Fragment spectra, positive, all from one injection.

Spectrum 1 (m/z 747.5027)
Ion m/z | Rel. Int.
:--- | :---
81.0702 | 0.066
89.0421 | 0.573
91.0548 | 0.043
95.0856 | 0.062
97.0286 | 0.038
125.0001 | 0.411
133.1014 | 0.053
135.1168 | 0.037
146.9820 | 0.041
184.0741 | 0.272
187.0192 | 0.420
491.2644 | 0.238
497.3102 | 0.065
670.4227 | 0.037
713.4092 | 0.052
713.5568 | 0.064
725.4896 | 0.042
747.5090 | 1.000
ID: Low-mass fragments fit 135.1168 C10H15+, 133.1014 C10H13+, 97.0286 C5H5O2+, 95.0856 C7H11+, 91.0548 C7H7+, 81.0702 C6H9+. Observed at 13.1 min.

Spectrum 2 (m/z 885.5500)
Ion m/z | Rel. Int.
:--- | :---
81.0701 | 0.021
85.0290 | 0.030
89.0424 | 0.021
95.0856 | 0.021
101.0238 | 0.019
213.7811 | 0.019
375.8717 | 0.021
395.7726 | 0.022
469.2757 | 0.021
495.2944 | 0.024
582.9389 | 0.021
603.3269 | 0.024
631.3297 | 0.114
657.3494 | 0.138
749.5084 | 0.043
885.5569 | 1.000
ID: Low-mass fragments fit 101.0238 C4H5O3+, 95.0856 C7H11+, 85.0290 C4H5O2+, 81.0701 C6H9+. Observed at 12.9 min.

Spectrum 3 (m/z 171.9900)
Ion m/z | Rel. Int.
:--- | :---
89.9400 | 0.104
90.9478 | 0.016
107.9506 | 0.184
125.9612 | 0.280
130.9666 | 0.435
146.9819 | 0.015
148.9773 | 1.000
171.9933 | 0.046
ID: Likely inorganic or metal-containing ion. Observed at 13.3 min.

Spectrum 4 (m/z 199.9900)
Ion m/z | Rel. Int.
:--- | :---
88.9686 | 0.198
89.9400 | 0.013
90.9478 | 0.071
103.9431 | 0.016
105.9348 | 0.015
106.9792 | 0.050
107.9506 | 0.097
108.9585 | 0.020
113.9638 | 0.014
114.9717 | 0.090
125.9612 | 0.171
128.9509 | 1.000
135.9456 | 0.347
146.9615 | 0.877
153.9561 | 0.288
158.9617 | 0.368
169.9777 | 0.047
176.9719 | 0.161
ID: Likely inorganic or metal-containing ion. Observed at 13.3 min.

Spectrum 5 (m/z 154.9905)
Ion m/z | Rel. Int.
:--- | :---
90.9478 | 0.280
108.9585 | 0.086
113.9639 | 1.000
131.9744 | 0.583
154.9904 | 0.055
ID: Likely inorganic or metal-containing ion. Observed at 13.2 min.

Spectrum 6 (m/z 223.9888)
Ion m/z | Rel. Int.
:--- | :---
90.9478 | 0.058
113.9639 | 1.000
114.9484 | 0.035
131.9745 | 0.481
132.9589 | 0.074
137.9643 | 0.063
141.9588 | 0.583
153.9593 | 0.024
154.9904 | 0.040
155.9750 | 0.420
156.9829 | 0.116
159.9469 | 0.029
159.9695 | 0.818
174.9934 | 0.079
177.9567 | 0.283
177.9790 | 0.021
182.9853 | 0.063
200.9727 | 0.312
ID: Likely inorganic or metal-containing ion. Observed at 13.2 min.

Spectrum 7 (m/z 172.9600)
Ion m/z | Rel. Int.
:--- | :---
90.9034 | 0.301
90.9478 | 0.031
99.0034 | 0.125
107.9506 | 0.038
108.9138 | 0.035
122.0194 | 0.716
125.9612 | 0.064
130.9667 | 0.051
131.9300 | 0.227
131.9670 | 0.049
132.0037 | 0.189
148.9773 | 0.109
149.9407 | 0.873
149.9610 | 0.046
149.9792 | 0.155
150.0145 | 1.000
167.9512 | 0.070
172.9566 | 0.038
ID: Likely inorganic or metal-containing ion. Observed at 13.3 min.

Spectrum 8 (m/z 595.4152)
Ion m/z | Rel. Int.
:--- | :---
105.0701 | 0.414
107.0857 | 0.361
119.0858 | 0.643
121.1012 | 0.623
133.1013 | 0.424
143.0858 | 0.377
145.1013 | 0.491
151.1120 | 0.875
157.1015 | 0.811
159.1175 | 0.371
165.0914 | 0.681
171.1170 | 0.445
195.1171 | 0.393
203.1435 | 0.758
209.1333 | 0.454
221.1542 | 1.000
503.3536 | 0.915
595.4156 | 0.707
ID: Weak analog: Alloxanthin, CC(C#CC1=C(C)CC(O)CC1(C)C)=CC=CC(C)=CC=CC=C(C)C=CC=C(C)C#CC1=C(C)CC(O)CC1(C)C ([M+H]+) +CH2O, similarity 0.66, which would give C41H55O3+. Candidate ion formulas, none certain: C41H55O3+ (100% of fragment height). The first would be C41H54O3 as [M+H]+. Assuming C41H55O3+: peaks explained: 503.3536 C34H47O3+, 221.1542 C14H21O2+, 209.1333 C16H17+, 203.1435 C14H19O+, 195.1171 C15H15+, 171.1170 C13H15+, 165.0914 C10H13O2+, 159.1175 C12H15+, 157.1015 C12H13+, 151.1120 C10H15O+, 145.1013 C11H13+, 143.0858 C11H11+, 133.1013 C10H13+, 121.1012 C9H13+, 119.0858 C9H11+, 107.0857 C8H11+, 105.0701 C8H9+. Observed at 12.6 min.

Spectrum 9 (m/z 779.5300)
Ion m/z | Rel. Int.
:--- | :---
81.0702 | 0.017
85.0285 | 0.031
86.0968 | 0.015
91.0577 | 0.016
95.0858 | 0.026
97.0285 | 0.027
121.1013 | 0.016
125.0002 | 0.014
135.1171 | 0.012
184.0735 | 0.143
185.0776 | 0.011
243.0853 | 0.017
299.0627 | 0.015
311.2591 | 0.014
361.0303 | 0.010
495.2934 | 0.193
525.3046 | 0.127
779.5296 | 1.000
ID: Low-mass fragments fit 135.1171 C10H15+, 121.1013 C9H13+, 97.0285 C5H5O2+, 95.0858 C7H11+, 86.0968 C5H12N+, 85.0285 C4H5O2+, 81.0702 C6H9+. Observed at 12.7 min.

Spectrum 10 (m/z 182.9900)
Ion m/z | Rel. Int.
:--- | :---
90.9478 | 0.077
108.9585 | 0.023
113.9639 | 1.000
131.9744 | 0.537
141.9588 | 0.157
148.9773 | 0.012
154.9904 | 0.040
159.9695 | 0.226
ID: Likely inorganic or metal-containing ion. Observed at 13.3 min.

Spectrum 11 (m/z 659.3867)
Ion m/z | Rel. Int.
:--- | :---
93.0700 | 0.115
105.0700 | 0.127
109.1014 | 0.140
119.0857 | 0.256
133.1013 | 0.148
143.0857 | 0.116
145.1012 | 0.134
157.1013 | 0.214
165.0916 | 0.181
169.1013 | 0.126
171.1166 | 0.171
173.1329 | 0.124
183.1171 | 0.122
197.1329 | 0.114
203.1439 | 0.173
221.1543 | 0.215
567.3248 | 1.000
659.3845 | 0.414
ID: Candidate ion formulas, none certain: C31H55N4O11+ (96% of fragment height). Low-mass fragments fit 173.1329 C13H17+, 171.1166 C13H15+, 169.1013 C13H13+, 165.0916 C10H13O2+, 157.1013 C12H13+, 145.1012 C11H13+, 143.0857 C11H11+, 133.1013 C10H13+, 119.0857 C9H11+, 109.1014 C8H13+, 105.0700 C8H9+, 93.0700 C7H9+. Observed at 12.6 min.

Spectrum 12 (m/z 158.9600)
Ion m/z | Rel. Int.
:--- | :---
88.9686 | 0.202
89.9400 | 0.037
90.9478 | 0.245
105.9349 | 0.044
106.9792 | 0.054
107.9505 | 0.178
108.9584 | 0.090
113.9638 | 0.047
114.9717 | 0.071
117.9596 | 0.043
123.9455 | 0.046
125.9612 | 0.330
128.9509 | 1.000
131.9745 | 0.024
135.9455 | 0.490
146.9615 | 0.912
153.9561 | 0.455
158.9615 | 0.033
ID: Likely inorganic or metal-containing ion. Observed at 13.3 min.

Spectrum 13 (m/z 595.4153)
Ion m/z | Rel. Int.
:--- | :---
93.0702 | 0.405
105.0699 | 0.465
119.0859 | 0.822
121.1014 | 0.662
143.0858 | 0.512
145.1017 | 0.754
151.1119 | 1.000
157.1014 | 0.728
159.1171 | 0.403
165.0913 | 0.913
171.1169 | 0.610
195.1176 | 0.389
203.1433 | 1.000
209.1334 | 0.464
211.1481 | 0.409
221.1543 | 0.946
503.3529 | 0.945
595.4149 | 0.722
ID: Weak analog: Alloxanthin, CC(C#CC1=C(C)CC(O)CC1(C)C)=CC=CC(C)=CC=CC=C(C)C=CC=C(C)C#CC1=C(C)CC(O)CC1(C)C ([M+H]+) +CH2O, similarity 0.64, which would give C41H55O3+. Candidate ion formulas, none certain: C41H55O3+ (100% of fragment height). The first would be C41H54O3 as [M+H]+. Assuming C41H55O3+: peaks explained: 503.3529 C34H47O3+, 221.1543 C14H21O2+, 211.1481 C16H19+, 209.1334 C16H17+, 203.1433 C14H19O+, 195.1176 C15H15+, 171.1169 C13H15+, 165.0913 C10H13O2+, 159.1171 C12H15+, 157.1014 C12H13+, 151.1119 C10H15O+, 145.1017 C11H13+, 143.0858 C11H11+, 121.1014 C9H13+, 119.0859 C9H11+, 105.0699 C8H9+, 93.0702 C7H9+. Observed at 12.7 min.

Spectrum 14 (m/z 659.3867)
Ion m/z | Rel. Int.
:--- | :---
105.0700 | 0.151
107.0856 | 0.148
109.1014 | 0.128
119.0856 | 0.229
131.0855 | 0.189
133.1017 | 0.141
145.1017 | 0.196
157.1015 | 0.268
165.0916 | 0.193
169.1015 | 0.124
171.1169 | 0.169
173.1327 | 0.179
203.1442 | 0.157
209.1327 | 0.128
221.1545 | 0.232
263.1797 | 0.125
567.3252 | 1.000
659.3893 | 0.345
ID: Candidate ion formulas, none certain: C31H55N4O11+ (95% of fragment height). Low-mass fragments fit 173.1327 C13H17+, 171.1169 C13H15+, 169.1015 C13H13+, 165.0916 C10H13O2+, 157.1015 C12H13+, 145.1017 C11H13+, 133.1017 C10H13+, 131.0855 C10H11+, 119.0856 C9H11+, 109.1014 C8H13+, 107.0856 C8H11+, 105.0700 C8H9+. Observed at 12.7 min.

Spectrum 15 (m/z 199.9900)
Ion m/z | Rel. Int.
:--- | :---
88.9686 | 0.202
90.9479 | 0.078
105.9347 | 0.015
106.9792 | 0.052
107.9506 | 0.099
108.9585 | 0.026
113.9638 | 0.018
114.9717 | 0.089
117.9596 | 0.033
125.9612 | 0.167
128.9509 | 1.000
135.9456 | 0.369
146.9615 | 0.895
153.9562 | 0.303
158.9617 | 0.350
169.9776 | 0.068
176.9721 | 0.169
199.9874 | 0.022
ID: Likely inorganic or metal-containing ion. Observed at 13.2 min.

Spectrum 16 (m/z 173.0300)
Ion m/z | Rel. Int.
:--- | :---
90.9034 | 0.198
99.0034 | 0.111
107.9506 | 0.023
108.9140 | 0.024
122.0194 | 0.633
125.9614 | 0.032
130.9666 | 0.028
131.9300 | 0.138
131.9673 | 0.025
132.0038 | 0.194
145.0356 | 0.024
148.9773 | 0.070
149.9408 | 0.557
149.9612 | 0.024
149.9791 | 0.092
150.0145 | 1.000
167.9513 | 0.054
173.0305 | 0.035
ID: Likely inorganic or metal-containing ion. This scan alone may not settle the call. Observed at 13.3 min.

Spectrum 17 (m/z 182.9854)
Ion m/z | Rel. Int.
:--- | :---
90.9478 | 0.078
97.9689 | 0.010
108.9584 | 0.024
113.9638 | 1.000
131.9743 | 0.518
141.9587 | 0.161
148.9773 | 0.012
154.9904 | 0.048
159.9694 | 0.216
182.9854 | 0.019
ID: Likely inorganic or metal-containing ion. Observed at 13.2 min.

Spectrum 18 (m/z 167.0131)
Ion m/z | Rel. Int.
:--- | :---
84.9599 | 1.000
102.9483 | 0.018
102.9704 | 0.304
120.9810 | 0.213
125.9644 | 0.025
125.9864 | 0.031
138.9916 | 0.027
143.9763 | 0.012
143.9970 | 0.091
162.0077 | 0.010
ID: Likely inorganic or metal-containing ion. Observed at 13.2 min.

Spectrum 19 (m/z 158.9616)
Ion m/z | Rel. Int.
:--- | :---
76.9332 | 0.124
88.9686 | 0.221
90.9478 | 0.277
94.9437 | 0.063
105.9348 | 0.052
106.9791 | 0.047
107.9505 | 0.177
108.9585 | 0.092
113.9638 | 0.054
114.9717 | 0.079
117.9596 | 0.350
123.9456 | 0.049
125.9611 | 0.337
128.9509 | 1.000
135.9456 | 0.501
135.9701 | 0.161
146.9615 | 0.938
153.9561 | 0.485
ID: Likely inorganic or metal-containing ion. Observed at 13.1 min.

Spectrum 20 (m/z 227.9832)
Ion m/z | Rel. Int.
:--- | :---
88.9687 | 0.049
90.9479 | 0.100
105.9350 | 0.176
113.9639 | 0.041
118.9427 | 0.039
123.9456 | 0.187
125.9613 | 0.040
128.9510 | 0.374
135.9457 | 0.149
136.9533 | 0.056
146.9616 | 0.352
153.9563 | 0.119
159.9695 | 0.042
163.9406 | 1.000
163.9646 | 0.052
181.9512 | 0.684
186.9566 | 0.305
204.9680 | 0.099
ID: Likely inorganic or metal-containing ion. Observed at 13.3 min.

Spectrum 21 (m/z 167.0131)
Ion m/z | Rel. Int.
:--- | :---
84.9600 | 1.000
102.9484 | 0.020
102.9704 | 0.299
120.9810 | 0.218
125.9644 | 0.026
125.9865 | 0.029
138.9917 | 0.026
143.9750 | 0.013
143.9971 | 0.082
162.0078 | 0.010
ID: Likely inorganic or metal-containing ion. Observed at 13.3 min.

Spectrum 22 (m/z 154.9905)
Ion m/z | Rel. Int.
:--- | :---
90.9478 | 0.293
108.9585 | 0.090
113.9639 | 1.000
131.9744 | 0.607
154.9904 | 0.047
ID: Likely inorganic or metal-containing ion. Observed at 13.3 min.

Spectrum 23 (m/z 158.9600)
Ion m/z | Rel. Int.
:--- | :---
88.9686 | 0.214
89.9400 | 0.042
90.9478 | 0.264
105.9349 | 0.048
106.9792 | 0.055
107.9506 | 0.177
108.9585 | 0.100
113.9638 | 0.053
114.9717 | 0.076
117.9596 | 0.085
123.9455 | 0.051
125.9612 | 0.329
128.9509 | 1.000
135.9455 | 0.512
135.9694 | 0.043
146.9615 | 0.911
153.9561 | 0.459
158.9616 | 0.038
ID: Likely inorganic or metal-containing ion. Observed at 13.2 min.

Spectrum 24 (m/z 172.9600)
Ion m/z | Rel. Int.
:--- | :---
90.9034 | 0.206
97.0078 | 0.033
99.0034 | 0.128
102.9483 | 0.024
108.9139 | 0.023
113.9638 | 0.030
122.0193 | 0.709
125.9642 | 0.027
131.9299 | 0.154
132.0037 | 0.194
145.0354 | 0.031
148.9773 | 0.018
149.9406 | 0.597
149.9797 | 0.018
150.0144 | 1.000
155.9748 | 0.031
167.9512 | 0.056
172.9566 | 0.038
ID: Likely inorganic or metal-containing ion. This scan alone may not settle the call. Observed at 13.2 min.

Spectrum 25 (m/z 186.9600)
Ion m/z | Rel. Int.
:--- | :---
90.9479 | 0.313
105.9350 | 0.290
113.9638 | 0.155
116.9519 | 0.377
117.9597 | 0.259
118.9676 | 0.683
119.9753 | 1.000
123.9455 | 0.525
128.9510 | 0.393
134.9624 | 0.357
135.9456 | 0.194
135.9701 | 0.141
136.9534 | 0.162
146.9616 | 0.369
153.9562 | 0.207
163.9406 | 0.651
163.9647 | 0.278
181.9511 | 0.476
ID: Likely inorganic or metal-containing ion. Observed at 13.2 min.

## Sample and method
Sample origin: Pseudo-nitzschia delicatissima
MS platform: Q-Exactive
Preparation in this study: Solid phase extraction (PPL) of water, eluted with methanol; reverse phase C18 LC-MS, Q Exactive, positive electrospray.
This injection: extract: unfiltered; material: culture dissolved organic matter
Dataset: Pseudonitzschia Metabolomes
Tags: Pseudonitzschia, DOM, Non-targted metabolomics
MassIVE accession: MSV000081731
